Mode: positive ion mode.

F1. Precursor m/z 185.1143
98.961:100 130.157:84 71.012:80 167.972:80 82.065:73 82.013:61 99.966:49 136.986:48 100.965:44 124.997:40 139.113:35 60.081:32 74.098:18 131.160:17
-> No formula scored well. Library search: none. RT = 847 s

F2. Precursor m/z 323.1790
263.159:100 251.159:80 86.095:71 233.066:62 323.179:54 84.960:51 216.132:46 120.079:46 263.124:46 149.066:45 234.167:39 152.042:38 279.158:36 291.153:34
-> Precursor loses CH4O to 291.153, C2H4O2 to 263.159. No formula scored well. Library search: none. RT = 850 s

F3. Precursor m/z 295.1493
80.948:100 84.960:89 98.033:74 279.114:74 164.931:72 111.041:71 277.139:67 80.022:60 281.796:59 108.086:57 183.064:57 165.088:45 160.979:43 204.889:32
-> Precursor loses H2O to 277.139. No formula scored well. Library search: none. RT = 851 s

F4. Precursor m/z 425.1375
160.041:100 337.151:51[C17H23NO6+•] 200.032:44[C8H8O6+•] 220.938:38 361.177:37[C19H25N2O5+ (loss of O2S)] 203.078:36 296.150:33[C15H22NO5+ (loss of C4H3NO2S)] 186.910:33 321.125:31 149.079:29 318.097:28[C16H16NO6+ (loss of C3H9NOS)] 277.144:27[C16H21O4+ (loss of C3H4N2O3S)] 380.209:27 217.058:25[C8H11NO6+•]
-> Tentative composition C19H25N2O7S+. Confidence 0.57. RT = 853 s.
Ranked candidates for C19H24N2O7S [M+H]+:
45% Furbucillin, CC(C)CC(OC(=O)c1ccco1)C(=O)NC1C(=O)N2C1SC(C)(C)C2C(=O)O
55% other

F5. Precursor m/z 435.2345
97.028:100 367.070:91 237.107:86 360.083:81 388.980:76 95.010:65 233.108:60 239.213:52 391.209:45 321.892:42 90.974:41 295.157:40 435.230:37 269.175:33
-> No formula scored well. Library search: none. RT = 854 s

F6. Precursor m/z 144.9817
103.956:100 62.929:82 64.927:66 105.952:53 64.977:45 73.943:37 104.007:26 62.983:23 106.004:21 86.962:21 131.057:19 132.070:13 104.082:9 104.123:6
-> Reads as inorganic or metal-containing ion. Confidence 0.80. RT = 856 s

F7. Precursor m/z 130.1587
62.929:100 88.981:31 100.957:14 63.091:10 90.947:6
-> Tentative composition C8H20N+. Much of the strong signal is not assigned to this ion. RT = 856 s

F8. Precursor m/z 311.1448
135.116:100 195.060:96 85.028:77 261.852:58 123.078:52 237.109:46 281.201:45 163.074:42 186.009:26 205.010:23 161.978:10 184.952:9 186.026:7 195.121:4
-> No formula scored well. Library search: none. RT = 856 s

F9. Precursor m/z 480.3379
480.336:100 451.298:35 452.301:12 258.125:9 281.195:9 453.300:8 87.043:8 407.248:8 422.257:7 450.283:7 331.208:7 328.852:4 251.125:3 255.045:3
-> Tentative composition C33H42N3+. RT = 858 s

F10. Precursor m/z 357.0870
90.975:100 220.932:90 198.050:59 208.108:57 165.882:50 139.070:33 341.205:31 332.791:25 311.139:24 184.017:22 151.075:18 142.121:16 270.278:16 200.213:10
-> Tentative composition C16H18N2NaO4S+. A better scan would help confirm this. Much of the strong signal is not assigned to this ion. RT = 859 s

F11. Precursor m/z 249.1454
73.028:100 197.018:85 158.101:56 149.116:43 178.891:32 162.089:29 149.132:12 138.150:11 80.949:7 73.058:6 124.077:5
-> No formula scored well. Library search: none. RT = 865 s

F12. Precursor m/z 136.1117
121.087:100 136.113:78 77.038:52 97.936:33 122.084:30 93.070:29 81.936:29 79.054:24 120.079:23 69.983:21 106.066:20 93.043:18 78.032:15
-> Ion formula C9H14N+; adduct and structure open. RT = 867 s

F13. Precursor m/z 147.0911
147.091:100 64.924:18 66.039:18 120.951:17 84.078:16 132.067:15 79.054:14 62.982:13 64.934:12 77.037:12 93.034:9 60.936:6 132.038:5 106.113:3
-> Tentative composition C9H11N2+. A better scan would help confirm this. RT = 870 s

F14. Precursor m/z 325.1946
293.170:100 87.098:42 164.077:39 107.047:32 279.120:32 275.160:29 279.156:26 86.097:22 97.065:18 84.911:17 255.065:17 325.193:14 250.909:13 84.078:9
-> No formula scored well. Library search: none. RT = 870 s

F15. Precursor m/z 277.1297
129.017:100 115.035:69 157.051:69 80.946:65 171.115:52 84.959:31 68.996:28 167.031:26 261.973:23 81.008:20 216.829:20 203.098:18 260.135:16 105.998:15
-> Tentative composition C12H21O7+. A better scan would help confirm this. Much of the strong signal is not assigned to this ion. RT = 870 s

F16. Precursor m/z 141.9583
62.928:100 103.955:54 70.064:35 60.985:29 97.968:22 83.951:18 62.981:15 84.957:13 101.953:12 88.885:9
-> Reads as inorganic or metal-containing ion. Confidence 0.80. RT = 872 s

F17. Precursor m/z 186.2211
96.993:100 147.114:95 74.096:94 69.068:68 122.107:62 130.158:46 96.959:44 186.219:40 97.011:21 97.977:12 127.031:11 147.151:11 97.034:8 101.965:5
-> Ion formula C12H28N+; adduct and structure open. Much of the strong signal is not assigned to this ion. RT = 872 s

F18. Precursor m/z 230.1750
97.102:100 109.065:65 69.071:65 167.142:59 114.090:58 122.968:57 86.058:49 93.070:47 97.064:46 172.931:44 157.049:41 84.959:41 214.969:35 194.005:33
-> Ion formula C12H24NO3+; adduct and structure open. Much of the strong signal is not assigned to this ion. RT = 873 s

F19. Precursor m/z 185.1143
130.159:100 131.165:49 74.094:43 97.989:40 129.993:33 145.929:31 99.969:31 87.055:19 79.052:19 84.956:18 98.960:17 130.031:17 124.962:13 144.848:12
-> No formula scored well. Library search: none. RT = 877 s

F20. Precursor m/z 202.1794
62.061:100[C2H8NO+ (loss of C9H16O)] 102.090:97[C5H12NO+ (loss of C6H12O)] 142.158:46[C9H20N+ (loss of C2H4O2)] 113.058:26 202.178:26[C11H24NO2+ (precursor)] 100.112:17[C6H14N+ (loss of C5H10O2)] 83.085:15[C6H11+ (loss of C5H13NO2)] 163.952:15 86.098:14 142.120:14 71.085:13[C5H11+ (loss of C6H13NO2)] 146.153:7 62.095:7 141.996:5
-> Ion formula C11H24NO2+; adduct and structure open. A better scan would help confirm this. Confidence 0.95. RT = 880 s.
Ranked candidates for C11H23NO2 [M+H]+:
28% 4-Hydroxy-1-(2-hydroxyethyl)-2,2,6,6-tetramethylpiperidine, CC1(C)CC(O)CC(C)(C)N1CCO
72% other

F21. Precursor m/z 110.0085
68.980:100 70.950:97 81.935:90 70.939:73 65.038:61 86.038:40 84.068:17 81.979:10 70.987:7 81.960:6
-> Reads as inorganic or metal-containing ion. Confidence 0.65. RT = 880 s

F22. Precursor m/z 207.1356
81.032:100[C3H6NaO+ (loss of C8H14O)] 128.018:81 107.085:80[C8H11+ (loss of C3H9NaO2)] 84.958:74 69.069:55[C5H9+ (loss of C6H11NaO2)] 95.084:44 84.973:18 174.990:8
-> Tentative composition C11H20NaO2+. Confidence 0.59. RT = 888 s.
Ranked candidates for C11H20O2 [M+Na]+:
25% CCCCCCC1(C)CCC(=O)O1
75% other

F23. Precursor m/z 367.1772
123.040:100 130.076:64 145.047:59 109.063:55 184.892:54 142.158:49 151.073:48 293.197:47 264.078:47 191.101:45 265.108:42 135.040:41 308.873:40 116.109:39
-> No formula scored well. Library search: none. RT = 889 s

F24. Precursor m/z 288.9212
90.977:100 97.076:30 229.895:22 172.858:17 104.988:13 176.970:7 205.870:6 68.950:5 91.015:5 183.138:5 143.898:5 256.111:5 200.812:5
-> Reads as inorganic or metal-containing ion. Confidence 0.65. RT = 889 s

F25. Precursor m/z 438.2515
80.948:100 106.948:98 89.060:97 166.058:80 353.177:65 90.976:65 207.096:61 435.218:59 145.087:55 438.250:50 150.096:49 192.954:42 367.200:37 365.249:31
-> No formula scored well. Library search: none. RT = 889 s

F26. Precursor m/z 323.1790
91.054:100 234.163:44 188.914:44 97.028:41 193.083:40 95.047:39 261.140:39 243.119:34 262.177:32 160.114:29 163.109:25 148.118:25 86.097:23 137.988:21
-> No formula scored well. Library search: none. RT = 891 s

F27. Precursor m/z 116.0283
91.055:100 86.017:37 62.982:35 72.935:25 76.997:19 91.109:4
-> Precursor loses CH2O to 86.017. No formula scored well. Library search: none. RT = 892 s

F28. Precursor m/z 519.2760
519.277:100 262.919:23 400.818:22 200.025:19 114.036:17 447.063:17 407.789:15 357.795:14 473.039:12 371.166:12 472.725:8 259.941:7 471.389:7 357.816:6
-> Tentative composition C23H44NaO11+. Another ion of the same compound would help confirm this. RT = 894 s

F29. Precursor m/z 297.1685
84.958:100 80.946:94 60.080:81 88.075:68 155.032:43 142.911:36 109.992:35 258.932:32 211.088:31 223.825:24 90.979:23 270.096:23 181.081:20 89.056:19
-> No formula scored well. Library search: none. RT = 894 s

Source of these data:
Organism or sample type: Homo sapiens
Instrument: 6540 Q-TOF LC/MS
Study design: Human MAIT cells from healthy donors were stimulated for 16 h with cytokines (IL-12/IL-18), anti-CD3/CD28 antibodies or both, and compared with unstimulated cells. The study asks how TCR-dependent and TCR-independent stimulation change the intracellular metabolome.
Run details: treatment: IL-12/IL-18 plus anti-CD3/CD28; material: MAIT cells (CD161+ TCR Va7.2+), intracellular extract; time: 16 h
Study: Metabolomics Workbench ST001653 - GNPS Mucosal-Associated-Invariant-T (MAIT) cells stimulated with IL-12/IL-12, anti-CD3/CD28 or both for 16 hours
Accession: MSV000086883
